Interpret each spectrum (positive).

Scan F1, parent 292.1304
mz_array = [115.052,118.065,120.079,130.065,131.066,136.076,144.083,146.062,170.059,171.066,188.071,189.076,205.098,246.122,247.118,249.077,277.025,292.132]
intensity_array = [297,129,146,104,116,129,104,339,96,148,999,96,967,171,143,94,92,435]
Ion C14H18N3O4+, likely [M+H]+ of C14H17N3O4; structure open. Estimated probability 0.84. RT 87 s.
Possible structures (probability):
  NC(CO)C(=O)NC(Cc1c[nH]c2ccccc12)C(=O)O as [M+H]+, p=29%
  CC(NNC(Cc1c[nH]c2ccccc12)C(=O)O)C(=O)O as [M+H]+, p=6%
  CN(NCC(=O)O)C(Cc1c[nH]c2ccccc12)C(=O)O as [M+H]+, p=4%
  2-(ethenoxycarbonylamino)-3-(1H-indol-3-yl)propanoic acid, C=COC(=O)NC(Cc1c[nH]c2ccccc12)C(=O)O as [M+NH4]+, p=3%
  not listed, p=58%
Assigned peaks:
  115.052: C9H7+
  118.065: C8H8N+
  120.079: C8H10N+
  130.065: C9H8N+
  136.076: C8H10NO+
  170.059: C11H8NO+
  171.066: C8H11O4+
  188.071: C11H10NO2+
  205.098: C11H13N2O2+ loss of C3H5NO2
  246.122: C13H16N3O2+ loss of CH2O2

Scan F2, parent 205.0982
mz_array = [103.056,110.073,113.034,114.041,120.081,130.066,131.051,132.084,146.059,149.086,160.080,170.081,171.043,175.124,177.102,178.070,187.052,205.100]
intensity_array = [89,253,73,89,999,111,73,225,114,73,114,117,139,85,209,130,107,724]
Losses from the precursor: CO to 177.102, C2H5NO2 to 130.066. Candidate ion formulas, none certain: C11H13N2O2+, score 0.55. The first would be C11H12N2O2 as [M+H]+. Under C11H13N2O2+: main product ions: 177.102 C10H13N2O+, 146.059 C9H8NO+, 130.066 C9H8N+, 120.081 C8H10N+, 113.034 C4H5N2O2+. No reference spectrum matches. RT 88 s.

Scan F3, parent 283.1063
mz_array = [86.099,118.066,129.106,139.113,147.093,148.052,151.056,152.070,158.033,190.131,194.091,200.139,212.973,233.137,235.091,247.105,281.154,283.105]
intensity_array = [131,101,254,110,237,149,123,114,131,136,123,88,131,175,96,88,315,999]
Ion formula C14H16N2NaO3+; adduct and structure open. This ion alone may not settle the call. RT 88 s.

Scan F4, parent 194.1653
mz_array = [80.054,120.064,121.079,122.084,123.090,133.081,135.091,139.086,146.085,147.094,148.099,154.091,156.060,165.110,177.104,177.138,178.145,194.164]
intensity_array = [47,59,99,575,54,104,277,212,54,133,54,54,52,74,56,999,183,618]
Ion C11H20N3+, likely [M+H]+ of C11H19N3; structure open. A better scan would help confirm this. Estimated probability 0.92. RT 89 s.
Assigned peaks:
  135.091: C8H11N2+ loss of C3H9N
  177.138: C11H17N2+ loss of NH3
  194.164: C11H20N3+ precursor

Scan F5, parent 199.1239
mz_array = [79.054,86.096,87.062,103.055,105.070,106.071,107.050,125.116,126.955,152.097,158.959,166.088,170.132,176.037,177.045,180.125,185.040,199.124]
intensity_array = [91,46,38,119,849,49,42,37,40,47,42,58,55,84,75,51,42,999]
Ion formula C13H15N2+; adduct and structure open. A better scan would help confirm this. Estimated probability 0.98. RT 90 s.
Possible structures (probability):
  1-[(3-methylphenyl)methyl]pyridin-1-ium-2-amine, Cc1cccc(C[n+]2ccccc2N)c1 as [M]+, p=43%
  1-[(3-methylphenyl)methyl]pyridin-4-imine, Cc1cccc(Cn2ccc(=N)cc2)c1 as [M+H]+, p=14%
  not listed, p=43%
Assigned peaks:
  79.054: C6H7+
  103.055: C8H7+ loss of C5H8N2
  105.070: C8H9+ loss of C5H6N2
  199.124: C13H15N2+ precursor

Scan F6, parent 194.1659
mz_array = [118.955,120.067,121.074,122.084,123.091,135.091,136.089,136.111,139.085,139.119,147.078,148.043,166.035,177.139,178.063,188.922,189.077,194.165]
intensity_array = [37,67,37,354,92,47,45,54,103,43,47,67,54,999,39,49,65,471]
Ion C11H20N3+, likely [M+H]+ of C11H19N3; structure open. A better scan would help confirm this. Estimated probability 0.87. RT 90 s.
Assigned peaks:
  123.091: C7H11N2+ loss of C4H9N
  135.091: C8H11N2+ loss of C3H9N
  136.111: C9H14N+ loss of C2H6N2
  177.139: C11H17N2+ loss of NH3
  194.165: C11H20N3+ precursor

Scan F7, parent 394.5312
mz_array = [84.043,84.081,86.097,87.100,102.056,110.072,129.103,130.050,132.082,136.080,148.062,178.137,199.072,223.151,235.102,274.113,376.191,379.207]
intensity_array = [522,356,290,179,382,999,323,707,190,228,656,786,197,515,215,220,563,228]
Fragments with one fitting formula: 129.103 C6H13N2O+, 102.056 C4H8NO2+, 86.097 C5H12N+, 84.081 C5H10N+. Often a marker: 86.097 (leucine or isoleucine immonium), 84.081 (lysine or pipecolate immonium); isomers are possible. No formula scored well. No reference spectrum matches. RT 91 s.

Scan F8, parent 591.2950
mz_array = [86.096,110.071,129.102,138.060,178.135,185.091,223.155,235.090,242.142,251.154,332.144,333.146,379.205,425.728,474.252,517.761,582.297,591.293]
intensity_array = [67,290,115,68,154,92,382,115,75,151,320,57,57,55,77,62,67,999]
Fragments with one fitting formula: 86.096 C5H12N+. Often a marker: 86.096 (leucine or isoleucine immonium); isomers are possible. No formula scored well. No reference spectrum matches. RT 91 s.

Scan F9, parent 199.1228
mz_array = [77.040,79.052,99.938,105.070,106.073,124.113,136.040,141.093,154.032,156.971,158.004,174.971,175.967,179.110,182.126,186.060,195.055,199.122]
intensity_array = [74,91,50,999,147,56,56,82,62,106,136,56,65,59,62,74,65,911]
Best ion formula, uncertain: C13H15N2+. Estimated probability 0.64. RT 92 s.
Possible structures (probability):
  1-[(3-methylphenyl)methyl]pyridin-4-imine, Cc1cccc(Cn2ccc(=N)cc2)c1 as [M+H]+, p=18%
  1-[(2-methylphenyl)methyl]pyridin-4-imine, Cc1ccccc1Cn1ccc(=N)cc1 as [M+H]+, p=10%
  1-[(3-methylphenyl)methyl]pyridin-1-ium-2-amine, Cc1cccc(C[n+]2ccccc2N)c1 as [M]+, p=8%
  not listed, p=64%
Assigned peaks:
  105.070: C8H9+ loss of C5H6N2
  199.122: C13H15N2+ precursor

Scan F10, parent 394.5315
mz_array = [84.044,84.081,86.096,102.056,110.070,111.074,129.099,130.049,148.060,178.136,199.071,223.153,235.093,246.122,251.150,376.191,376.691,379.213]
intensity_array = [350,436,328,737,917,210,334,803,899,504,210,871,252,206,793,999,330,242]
Fragments with one fitting formula: 102.056 C4H8NO2+, 86.096 C5H12N+, 84.081 C5H10N+. Often a marker: 86.096 (leucine or isoleucine immonium), 84.081 (lysine or pipecolate immonium); isomers are possible. No formula scored well. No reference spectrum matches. RT 92 s.

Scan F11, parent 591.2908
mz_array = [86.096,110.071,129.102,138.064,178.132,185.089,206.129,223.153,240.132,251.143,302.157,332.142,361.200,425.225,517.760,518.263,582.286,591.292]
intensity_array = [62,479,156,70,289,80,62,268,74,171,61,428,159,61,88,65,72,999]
Fragments with one fitting formula: 86.096 C5H12N+. No formula scored well. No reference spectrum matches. RT 92 s.

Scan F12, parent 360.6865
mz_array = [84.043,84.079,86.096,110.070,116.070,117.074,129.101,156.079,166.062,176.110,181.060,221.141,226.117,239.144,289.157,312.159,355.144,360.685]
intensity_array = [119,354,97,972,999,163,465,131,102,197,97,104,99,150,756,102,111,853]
Fragments with one fitting formula: 116.070 C5H10NO2+, 86.096 C5H12N+, 84.079 C5H10N+. Often a marker: 84.079 (lysine or pipecolate immonium); isomers are possible. No formula scored well. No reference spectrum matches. RT 94 s.

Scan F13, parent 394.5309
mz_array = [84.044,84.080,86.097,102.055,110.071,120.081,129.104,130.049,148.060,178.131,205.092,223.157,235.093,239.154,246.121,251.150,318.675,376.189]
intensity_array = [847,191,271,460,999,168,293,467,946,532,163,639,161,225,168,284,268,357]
Fragments with one fitting formula: 120.081 C8H10N+, 102.055 C4H8NO2+, 86.097 C5H12N+, 84.080 C5H10N+. Often a marker: 120.081 (phenylalanine immonium), 86.097 (leucine or isoleucine immonium), 84.080 (lysine or pipecolate immonium); isomers are possible. No formula scored well. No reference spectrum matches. RT 94 s.

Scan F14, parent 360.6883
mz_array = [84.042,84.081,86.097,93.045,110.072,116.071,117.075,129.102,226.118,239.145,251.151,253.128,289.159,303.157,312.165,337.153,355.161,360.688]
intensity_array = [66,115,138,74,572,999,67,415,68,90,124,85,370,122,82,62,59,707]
Fragments with one fitting formula: 116.071 C5H10NO2+, 86.097 C5H12N+, 84.081 C5H10N+. No formula scored well. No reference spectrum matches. RT 94 s.

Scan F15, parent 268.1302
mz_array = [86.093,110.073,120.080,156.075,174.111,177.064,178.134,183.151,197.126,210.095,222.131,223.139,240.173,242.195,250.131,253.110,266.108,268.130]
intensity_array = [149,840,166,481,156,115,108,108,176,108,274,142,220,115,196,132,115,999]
Ion formula C12H18N3O4+; adduct and structure open. A better scan would help confirm this. RT 96 s.

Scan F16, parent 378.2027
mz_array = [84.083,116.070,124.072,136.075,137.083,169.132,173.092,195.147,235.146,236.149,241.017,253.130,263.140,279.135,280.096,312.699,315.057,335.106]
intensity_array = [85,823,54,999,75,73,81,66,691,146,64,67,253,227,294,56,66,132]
Tentatively Tyr-Val-Pro, CC(C)C(NC(=O)C(N)Cc1ccc(O)cc1)C(=O)N1CCCC1C(=O)O or a related isomer (C19H27N3O5, [M+H]+). Class: Carboxylic acids and derivatives. Estimated probability 0.65. RT 96 s.
Possible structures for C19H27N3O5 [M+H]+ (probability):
  Tyr-Val-Pro, CC(C)C(NC(=O)C(N)Cc1ccc(O)cc1)C(=O)N1CCCC1C(=O)O, p=65%
  Val-Tyr-Pro, CC(C)C(N)C(=O)NC(Cc1ccc(O)cc1)C(=O)N1CCCC1C(=O)O, p=12%
  not listed, p=23%
Assigned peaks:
  116.070: C5H10NO2+
  136.075: C8H10NO+
  169.132: C9H17N2O+
  173.092: C7H13N2O3+
  195.147: C11H19N2O+
  235.146: C18H19+
  263.140: C14H19N2O3+
  279.135: C14H19N2O4+ loss of C5H9NO

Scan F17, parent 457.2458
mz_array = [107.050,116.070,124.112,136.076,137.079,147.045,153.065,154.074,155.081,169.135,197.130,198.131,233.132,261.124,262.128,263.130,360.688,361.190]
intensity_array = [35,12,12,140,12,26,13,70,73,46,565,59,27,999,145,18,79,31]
Tentatively Mabetailiamide, CC(C)C1NC(=O)C2CCCN2C(=O)C(Cc2ccc(O)cc2)NC(=O)C2CCCN2C1=O or a related isomer (C24H32N4O5, [M+H]+). Class: Carboxylic acids and derivatives. Estimated probability 0.59. RT 98 s.
Possible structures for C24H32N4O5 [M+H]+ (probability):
  Mabetailiamide, CC(C)C1NC(=O)C2CCCN2C(=O)C(Cc2ccc(O)cc2)NC(=O)C2CCCN2C1=O, p=59%
  not listed, p=41%
Assigned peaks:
  136.076: C8H10NO+
  155.081: C7H11N2O2+
  197.130: C10H17N2O2+

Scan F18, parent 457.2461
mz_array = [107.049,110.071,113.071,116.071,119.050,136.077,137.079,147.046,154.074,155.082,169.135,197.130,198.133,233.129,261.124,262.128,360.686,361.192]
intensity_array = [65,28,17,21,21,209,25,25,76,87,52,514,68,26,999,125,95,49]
Tentatively Mabetailiamide, CC(C)C1NC(=O)C2CCCN2C(=O)C(Cc2ccc(O)cc2)NC(=O)C2CCCN2C1=O or a related isomer (C24H32N4O5, [M+H]+). Class: Carboxylic acids and derivatives. Estimated probability 0.59. RT 99 s.
Possible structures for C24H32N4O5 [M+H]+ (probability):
  Mabetailiamide, CC(C)C1NC(=O)C2CCCN2C(=O)C(Cc2ccc(O)cc2)NC(=O)C2CCCN2C1=O, p=59%
  not listed, p=41%
Assigned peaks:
  107.049: C7H7O+
  136.077: C8H10NO+
  155.082: C7H11N2O2+
  169.135: C9H17N2O+
  197.130: C10H17N2O2+
  361.192: C23H25N2O2+ loss of CH8N2O3

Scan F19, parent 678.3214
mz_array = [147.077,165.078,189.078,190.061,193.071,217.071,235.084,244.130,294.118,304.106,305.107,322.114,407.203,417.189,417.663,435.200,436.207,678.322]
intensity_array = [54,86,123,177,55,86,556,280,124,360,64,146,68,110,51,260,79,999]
Best ion formula, uncertain: C29H44N9O10+. Estimated probability 0.84. RT 99 s.
Assigned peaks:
  147.077: C5H11N2O3+
  190.061: C9H8N3O2+
  678.322: C29H44N9O10+ precursor

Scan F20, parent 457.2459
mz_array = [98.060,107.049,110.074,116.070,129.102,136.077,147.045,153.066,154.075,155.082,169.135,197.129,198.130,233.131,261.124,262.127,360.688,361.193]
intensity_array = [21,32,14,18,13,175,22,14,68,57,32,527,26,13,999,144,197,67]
Tentatively Mabetailiamide, CC(C)C1NC(=O)C2CCCN2C(=O)C(Cc2ccc(O)cc2)NC(=O)C2CCCN2C1=O or a related isomer (C24H32N4O5, [M+H]+). Class: Carboxylic acids and derivatives. Estimated probability 0.59. RT 100 s.
Possible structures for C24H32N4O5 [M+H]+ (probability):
  Mabetailiamide, CC(C)C1NC(=O)C2CCCN2C(=O)C(Cc2ccc(O)cc2)NC(=O)C2CCCN2C1=O, p=59%
  not listed, p=41%
Assigned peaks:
  136.077: C8H10NO+
  155.082: C7H11N2O2+
  197.129: C10H17N2O2+
  361.193: C23H25N2O2+ loss of CH8N2O3

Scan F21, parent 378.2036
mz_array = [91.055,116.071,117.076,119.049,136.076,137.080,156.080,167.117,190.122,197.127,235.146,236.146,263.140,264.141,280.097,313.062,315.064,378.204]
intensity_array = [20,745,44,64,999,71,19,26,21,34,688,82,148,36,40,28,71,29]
[M+H]+ of C19H27N3O5; probably Tyr-Val-Pro, CC(C)C(NC(=O)C(N)Cc1ccc(O)cc1)C(=O)N1CCCC1C(=O)O or a near isomer. Class: Carboxylic acids and derivatives. Estimated probability 0.77. RT 101 s.
Possible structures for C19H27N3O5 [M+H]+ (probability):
  Tyr-Val-Pro, CC(C)C(NC(=O)C(N)Cc1ccc(O)cc1)C(=O)N1CCCC1C(=O)O, p=77%
  not listed, p=23%
Assigned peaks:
  116.071: C5H10NO2+
  119.049: C8H7O+
  136.076: C8H10NO+
  263.140: C14H19N2O3+
  378.204: C19H28N3O5+ precursor

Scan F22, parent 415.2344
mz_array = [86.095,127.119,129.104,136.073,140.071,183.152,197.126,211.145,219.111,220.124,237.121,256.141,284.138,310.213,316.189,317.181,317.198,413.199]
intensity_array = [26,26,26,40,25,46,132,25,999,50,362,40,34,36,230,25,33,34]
Candidate ion formulas, none certain: C22H31N4O4+, score 0.19. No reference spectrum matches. RT 101 s.

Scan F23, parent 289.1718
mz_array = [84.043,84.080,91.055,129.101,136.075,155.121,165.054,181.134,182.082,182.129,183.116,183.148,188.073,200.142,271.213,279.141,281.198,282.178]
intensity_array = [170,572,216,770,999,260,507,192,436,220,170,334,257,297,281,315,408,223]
Fragments with one fitting formula: 91.055 C7H7+, 84.080 C5H10N+. Often a marker: 91.055 (benzyl or tropylium), 84.080 (lysine or pipecolate immonium); isomers are possible. No formula scored well. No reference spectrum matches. RT 101 s.

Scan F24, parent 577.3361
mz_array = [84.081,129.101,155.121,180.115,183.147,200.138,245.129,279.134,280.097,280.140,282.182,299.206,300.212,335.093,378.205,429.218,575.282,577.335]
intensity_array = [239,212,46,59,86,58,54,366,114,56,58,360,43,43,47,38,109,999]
Ion C28H45N6O7+, likely [M+H]+ of C28H44N6O7; structure open. Estimated probability 0.77. RT 101 s.
Assigned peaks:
  84.081: C5H10N+
  129.101: C6H13N2O+
  200.138: C9H18N3O2+
  245.129: C14H17N2O2+
  280.097: C17H14NO3+
  299.206: C14H27N4O3+
  378.205: C19H28N3O5+
  577.335: C28H45N6O7+ precursor

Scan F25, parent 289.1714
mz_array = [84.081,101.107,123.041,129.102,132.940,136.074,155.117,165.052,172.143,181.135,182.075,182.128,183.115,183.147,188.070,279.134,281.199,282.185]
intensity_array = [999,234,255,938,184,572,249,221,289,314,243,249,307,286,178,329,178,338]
Fragments with one fitting formula: 101.107 C5H13N2+, 84.081 C5H10N+. Often a marker: 84.081 (lysine or pipecolate immonium); isomers are possible. No formula scored well. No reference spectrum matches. RT 102 s.

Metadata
Study organism: Escherichia coli
MS platform: maXis 4G
Study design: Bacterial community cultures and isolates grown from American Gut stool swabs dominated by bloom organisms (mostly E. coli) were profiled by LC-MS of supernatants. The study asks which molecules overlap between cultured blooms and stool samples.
Extract: solid-phase extraction, methanol eluate
Medium: tryptic soy broth
Material: culture supernatant
Title: AMG Bloom Attack
